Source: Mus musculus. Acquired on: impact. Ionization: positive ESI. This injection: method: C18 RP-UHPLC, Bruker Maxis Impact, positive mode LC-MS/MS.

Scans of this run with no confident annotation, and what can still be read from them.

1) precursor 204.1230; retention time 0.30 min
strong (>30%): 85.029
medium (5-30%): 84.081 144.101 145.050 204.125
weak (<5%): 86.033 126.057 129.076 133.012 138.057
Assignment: Mass differences fit C2H4O2 to 144.101. The ion is C9H18NO4+. A better scan would help confirm this. (p = 0.98)

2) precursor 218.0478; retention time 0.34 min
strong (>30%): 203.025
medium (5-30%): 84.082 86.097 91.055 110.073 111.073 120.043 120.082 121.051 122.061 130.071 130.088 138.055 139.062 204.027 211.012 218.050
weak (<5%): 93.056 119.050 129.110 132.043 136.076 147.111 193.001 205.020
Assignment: Best ion formula, uncertain: C8H12NO4S+. This spectrum alone may not be enough to confirm it. (p = 0.82).
Ranked candidates for C8H11NO4S [M+H]+: 4-amino-5-methoxy-2-methylbenzenesulfonic acid, COc1cc(S(=O)(=O)O)c(C)cc1N 20%; 4-methoxy-3-(methylamino)benzenesulfonic acid, CNc1cc(S(=O)(=O)O)ccc1OC 6%; not listed 74%

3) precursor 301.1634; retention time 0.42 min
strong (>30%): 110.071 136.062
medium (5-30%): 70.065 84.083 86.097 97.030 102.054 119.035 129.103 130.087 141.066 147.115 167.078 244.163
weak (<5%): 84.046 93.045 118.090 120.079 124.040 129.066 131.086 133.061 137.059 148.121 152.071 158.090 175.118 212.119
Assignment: Low-mass fragments fit 136.062 C5H6N5+, 130.087 C6H12NO2+, 110.071 C5H8N3+.

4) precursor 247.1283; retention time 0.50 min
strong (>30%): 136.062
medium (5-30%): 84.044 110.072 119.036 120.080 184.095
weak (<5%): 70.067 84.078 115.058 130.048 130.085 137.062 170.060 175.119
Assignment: The ion is C10H19N2O5+. A better scan would help confirm this.

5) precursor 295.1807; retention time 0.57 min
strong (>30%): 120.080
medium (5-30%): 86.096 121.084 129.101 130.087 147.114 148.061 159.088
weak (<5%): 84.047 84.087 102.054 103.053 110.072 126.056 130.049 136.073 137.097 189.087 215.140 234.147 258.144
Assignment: Low-mass fragments fit 86.096 C5H12N+. Ranked ion formulas (unconfirmed): C19H23N2O+, score 0.61. If right, neutral C19H22N2O, [M+H]+.

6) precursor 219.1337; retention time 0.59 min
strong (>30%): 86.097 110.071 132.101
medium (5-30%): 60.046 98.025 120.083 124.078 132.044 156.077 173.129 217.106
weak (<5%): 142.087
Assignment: Mass differences fit CH2O2 to 173.129. Assigned ions: 173.129 C8H17N2O2+, 142.087 C7H12NO2+, 132.101 C6H14NO2+, 86.097 C5H12N+. Best ion formula, uncertain: C9H19N2O4+. Class: Carboxylic acids and derivatives. (p = 0.66)

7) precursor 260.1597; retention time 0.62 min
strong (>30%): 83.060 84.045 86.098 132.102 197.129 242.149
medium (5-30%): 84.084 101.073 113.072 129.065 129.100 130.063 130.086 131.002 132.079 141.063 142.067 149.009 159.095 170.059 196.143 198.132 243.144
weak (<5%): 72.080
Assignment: Mass differences fit H2O to 242.149, CH2O2 + H2O to 196.143. Fragments: 242.149 C11H20N3O3+, 197.129 C10H17N2O2+, 132.102 C6H14NO2+, 84.045 C4H6NO+. [M+H]+ of C11H21N3O4; a weak lead is Gln-Leu, CC(C)CC(NC(=O)C(N)CCC(N)=O)C(=O)O or something close to it. Class: Carboxylic acids and derivatives. (p = 0.52).
Ranked candidates for C11H21N3O4 [M+H]+: Gln-Leu, CC(C)CC(NC(=O)C(N)CCC(N)=O)C(=O)O 52%; Gln-Ile, CCC(C)C(NC(=O)C(N)CCC(N)=O)C(=O)O 5%; not listed 43%

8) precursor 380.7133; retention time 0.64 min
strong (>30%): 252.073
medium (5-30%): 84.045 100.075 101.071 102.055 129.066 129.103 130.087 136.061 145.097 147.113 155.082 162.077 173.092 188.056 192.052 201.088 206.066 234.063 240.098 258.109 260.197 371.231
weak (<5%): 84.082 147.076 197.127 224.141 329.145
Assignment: Low-mass fragments fit 147.113 C6H15N2O2+, 145.097 C6H13N2O2+, 136.061 C5H6N5+.

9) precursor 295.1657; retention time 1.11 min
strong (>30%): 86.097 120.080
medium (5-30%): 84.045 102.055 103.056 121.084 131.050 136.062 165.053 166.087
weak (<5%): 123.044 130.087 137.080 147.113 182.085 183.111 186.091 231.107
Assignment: C15H23N2O4+; most likely C15H22N2O4 as [M+H]+. No structure assigned. Class: Carboxylic acids and derivatives. (p = 0.80).
Ranked candidates for C15H22N2O4 [M+H]+: H-Leu-Tyr-OH, CC(C)CC(N)C(=O)NC(Cc1ccc(O)cc1)C(=O)O 12%; Ile-Tyr, CCC(C)C(N)C(=O)NC(Cc1ccc(O)cc1)C(=O)O 3%; not listed 85%

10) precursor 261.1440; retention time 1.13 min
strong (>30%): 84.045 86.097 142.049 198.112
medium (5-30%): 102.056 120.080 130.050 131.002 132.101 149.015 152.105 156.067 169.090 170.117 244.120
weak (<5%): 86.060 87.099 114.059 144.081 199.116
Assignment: Mass differences fit C5H7NO3 to 132.101. The ion is C11H21N2O5+. A better scan would help confirm this.

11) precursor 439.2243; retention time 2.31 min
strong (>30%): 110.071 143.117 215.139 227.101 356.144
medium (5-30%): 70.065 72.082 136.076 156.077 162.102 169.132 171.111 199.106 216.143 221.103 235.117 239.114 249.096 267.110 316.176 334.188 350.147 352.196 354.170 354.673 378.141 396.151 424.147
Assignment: Low-mass fragments fit 162.102 C9H12N3+, 136.076 C8H10NO+, 70.065 C4H8N+.

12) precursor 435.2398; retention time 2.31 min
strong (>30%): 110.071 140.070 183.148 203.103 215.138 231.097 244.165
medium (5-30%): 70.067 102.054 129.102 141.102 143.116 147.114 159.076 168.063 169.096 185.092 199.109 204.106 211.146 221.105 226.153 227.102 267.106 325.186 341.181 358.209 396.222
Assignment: Probably not a sample metabolite as such: magnesium adduct ion, MgC15H38N3O8Na+. (p = 0.59)

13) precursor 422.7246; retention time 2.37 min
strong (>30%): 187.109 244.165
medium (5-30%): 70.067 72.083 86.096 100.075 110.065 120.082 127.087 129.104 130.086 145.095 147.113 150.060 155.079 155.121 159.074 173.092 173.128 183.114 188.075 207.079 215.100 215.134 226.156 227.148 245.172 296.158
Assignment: Low-mass fragments fit 173.128 C8H17N2O2+, 147.113 C6H15N2O2+, 127.087 C6H11N2O+.

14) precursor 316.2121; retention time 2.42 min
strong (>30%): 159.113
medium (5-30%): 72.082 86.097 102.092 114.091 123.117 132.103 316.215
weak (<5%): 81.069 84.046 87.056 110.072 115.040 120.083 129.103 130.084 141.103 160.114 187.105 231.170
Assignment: The ion is C16H30NO5+. A better scan would help confirm this. Much of the strong signal is not assigned to this ion.

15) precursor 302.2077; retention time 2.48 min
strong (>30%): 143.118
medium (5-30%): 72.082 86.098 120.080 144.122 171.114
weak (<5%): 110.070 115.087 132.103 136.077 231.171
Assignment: C14H28N3O4+; most likely C14H27N3O4 as [M+H]+. No structure assigned. A better scan would help confirm this. (p = 0.92).
Ranked candidates for C14H27N3O4 [M+H]+: Ala-Leu-Val, CC(C)CC(NC(=O)C(C)N)C(=O)NC(C(=O)O)C(C)C 11%; Ala-Ile-Val, CCC(C)C(NC(=O)C(C)N)C(=O)NC(C(=O)O)C(C)C 10%; Leu-Ala-Val, CC(C)CC(N)C(=O)NC(C)C(=O)NC(C(=O)O)C(C)C 3%; not listed 76%

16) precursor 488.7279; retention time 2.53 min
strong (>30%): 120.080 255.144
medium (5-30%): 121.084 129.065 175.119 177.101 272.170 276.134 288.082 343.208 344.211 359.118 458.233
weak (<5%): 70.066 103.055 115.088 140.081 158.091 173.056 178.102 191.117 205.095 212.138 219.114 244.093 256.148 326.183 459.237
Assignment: Low-mass fragments fit 129.065 C5H9N2O2+.

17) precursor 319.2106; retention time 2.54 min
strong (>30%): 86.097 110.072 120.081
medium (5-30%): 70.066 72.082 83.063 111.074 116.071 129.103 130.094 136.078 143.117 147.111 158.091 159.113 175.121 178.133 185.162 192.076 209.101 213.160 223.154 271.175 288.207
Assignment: Low-mass fragments fit 159.113 C7H15N2O2+, 116.071 C5H10NO2+, 86.097 C5H12N+.

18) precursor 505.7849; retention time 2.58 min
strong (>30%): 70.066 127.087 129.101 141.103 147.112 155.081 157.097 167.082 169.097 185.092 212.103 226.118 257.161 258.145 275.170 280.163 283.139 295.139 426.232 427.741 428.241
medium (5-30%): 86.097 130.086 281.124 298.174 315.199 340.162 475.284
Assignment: Low-mass fragments fit 169.097 C8H13N2O2+, 157.097 C7H13N2O2+, 141.103 C7H13N2O+.

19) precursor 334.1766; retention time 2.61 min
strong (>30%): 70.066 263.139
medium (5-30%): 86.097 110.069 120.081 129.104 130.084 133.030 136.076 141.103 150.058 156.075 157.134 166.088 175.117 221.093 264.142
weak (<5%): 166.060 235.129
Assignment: C17H24N3O4+; most likely C17H23N3O4 as [M+H]+. No structure assigned. A better scan would help confirm this. (p = 0.86).
Ranked candidates for C17H23N3O4 [M+H]+: Ala-Pro-Phe, CC(N)C(=O)N1CCCC1C(=O)NC(Cc1ccccc1)C(=O)O 9%; Ala-Phe-Pro, CC(N)C(=O)NC(Cc1ccccc1)C(=O)N1CCCC1C(=O)O 4%; not listed 87%
